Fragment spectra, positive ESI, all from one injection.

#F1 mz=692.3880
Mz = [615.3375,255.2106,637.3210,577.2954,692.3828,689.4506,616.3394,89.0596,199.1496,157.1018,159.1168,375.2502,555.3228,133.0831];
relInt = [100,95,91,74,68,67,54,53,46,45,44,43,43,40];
ann = ["C31H51O12+ loss of C2H7NO2","C19H27+","","","C33H58NO14+ (precursor)","","","C4H9O2+","","C12H13+","C12H15+","C23H35O4+","",""]
Assignment: Tentative composition C33H58NO14+. A better scan would help confirm this. Elutes at 6.0 min.

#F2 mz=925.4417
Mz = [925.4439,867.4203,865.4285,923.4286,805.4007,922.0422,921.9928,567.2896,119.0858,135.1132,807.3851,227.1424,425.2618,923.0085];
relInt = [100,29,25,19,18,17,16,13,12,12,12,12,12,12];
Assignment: Tentative composition C44H70NaO19+. A better scan would help confirm this. Elutes at 6.0 min.

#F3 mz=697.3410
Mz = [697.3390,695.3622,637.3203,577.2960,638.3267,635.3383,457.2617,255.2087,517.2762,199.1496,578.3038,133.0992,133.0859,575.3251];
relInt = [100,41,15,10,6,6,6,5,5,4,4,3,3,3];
ann = ["C33H54NaO14+ (precursor)","","","","","C32H52NaO11+ loss of CH2O3","C20H41O11+","","C27H42NaO8+","","","","","C25H51O14+"]
Assignment: Tentative composition C33H54NaO14+. A better scan would help confirm this. Elutes at 6.0 min.

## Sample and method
Source: Homo sapiens
MS platform: maXis impact HD
Extract: 90% ethanol-water
Material: stool (fecal swab)
Method: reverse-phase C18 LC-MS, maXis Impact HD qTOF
Study: American Gut Phase 1 - Metabolomics
Keywords: human, stool, fecal, metabolome
